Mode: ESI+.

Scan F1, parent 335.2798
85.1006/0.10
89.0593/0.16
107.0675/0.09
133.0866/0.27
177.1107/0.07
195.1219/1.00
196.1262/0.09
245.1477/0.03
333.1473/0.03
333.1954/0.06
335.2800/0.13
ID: Ion C18H39O5+, likely [M+H]+ of C18H38O5; structure open. A better scan would help confirm this. Retention 5.7 min.
Ranked candidates for C18H38O5 [M+H]+: 2-[2-[2-(2-decoxyethoxy)ethoxy]ethoxy]ethanol, CCCCCCCCCCOCCOCCOCCOCCO (0.22); 2-[2-[2-[2-(3-methylnonoxy)ethoxy]ethoxy]ethoxy]ethanol, CCCCCCC(C)CCOCCOCCOCCOCCO (0.04); 2-[2-[2-(2-decan-4-yloxyethoxy)ethoxy]ethoxy]ethanol, CCCCCCC(CCC)OCCOCCOCCOCCO (0.04); 2-[2-[2-[2-(2-methylnonoxy)ethoxy]ethoxy]ethoxy]ethanol, CCCCCCCC(C)COCCOCCOCCOCCO (0.03); other (0.67)

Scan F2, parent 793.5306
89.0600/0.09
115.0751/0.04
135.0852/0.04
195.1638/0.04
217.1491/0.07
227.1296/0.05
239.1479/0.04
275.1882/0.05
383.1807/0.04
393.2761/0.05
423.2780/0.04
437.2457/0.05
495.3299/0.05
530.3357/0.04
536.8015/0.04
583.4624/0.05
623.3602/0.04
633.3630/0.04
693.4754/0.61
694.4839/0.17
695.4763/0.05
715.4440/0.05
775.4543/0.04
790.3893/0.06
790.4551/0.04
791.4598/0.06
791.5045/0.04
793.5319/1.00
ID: Low-mass fragments fit 115.0751 C6H11O2+, 89.0600 C4H9O2+. Retention 5.8 min.

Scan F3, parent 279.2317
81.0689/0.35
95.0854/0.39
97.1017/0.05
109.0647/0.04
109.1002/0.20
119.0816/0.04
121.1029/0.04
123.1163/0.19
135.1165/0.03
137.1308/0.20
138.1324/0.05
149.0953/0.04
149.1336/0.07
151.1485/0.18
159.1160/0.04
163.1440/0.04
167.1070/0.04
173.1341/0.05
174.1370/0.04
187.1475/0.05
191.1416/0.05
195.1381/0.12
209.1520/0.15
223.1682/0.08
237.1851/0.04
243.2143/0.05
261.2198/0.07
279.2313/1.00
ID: Neutral losses: H2O to 261.2198, C4H8 to 223.1682. Composition C18H31O2+; not identified further. A better scan would help confirm this. Retention 5.7 min.

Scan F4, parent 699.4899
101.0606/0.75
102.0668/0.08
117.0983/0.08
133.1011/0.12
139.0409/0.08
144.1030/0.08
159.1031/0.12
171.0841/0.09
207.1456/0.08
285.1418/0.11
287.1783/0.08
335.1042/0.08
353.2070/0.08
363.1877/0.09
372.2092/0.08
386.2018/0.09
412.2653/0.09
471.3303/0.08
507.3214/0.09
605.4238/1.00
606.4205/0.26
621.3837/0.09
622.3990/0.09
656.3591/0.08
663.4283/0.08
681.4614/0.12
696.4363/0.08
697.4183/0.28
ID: Tentative composition C35H71O13+. A better scan would help confirm this. Retention 5.8 min.

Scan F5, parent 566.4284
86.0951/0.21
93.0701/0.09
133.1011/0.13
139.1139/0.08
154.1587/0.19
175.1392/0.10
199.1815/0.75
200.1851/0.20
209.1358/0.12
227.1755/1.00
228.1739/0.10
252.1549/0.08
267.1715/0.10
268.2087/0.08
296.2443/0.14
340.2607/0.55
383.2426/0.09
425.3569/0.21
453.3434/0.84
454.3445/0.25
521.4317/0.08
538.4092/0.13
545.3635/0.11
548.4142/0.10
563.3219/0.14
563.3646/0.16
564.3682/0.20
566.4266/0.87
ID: Tentative composition C30H56N5O5+. Class: Carboxylic acids and derivatives. Retention 5.8 min.
Ranked candidates for C30H55N5O5 [M+H]+: Viscumamide, CCC(C)C1NC(=O)C(CC(C)C)NC(=O)C(C(C)CC)NC(=O)C(CC(C)C)NC(=O)C(CC(C)C)NC1=O (0.18); CC(C)CC1NC(=O)C(CC(C)C)NC(=O)C(CC(C)C)NC(=O)C(CC(C)C)NC(=O)C(CC(C)C)NC1=O (0.17); Cyclo-(L-Ile-Leu-Leu-Leu-Leu), CCC(C)C1NC(=O)C(CC(C)C)NC(=O)C(CC(C)C)NC(=O)C(CC(C)C)NC(=O)C(CC(C)C)NC1=O (0.11); Clavatustide C, CCC(C)C1NC(=O)C(CC(C)C)NC(=O)C(CC(C)C)NC(=O)C(CC(C)C)NC(=O)C(C(C)CC)NC1=O (0.09); other (0.45)

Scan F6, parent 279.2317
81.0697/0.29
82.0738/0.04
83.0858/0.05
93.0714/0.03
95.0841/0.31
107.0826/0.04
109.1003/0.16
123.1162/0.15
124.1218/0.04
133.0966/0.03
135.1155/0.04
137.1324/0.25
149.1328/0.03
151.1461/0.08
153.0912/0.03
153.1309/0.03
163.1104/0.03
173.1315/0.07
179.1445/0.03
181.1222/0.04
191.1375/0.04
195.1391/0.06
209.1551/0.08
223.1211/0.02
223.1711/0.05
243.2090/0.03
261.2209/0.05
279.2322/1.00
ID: Neutral losses: H2O to 261.2209. Composition C18H31O2+; not identified further. A better scan would help confirm this. Retention 5.7 min.

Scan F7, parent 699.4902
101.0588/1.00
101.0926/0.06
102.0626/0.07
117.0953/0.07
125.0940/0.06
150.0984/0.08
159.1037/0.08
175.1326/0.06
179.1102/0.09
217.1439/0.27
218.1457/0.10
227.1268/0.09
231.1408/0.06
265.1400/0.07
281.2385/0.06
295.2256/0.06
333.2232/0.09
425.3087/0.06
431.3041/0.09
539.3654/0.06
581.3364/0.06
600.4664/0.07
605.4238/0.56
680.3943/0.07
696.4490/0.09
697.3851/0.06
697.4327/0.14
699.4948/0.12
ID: Tentative composition C35H71O13+. A better scan would help confirm this. Retention 5.8 min.

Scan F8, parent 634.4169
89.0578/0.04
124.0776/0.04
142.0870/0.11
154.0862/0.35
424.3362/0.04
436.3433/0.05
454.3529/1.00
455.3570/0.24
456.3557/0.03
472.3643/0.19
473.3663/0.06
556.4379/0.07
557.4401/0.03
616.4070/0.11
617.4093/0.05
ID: Neutral losses: H2O to 616.4070, C6H10O5 to 472.3643, C6H12O6 to 454.3529. Low-mass fragments fit 154.0862 C8H12NO2+. Retention 5.8 min.
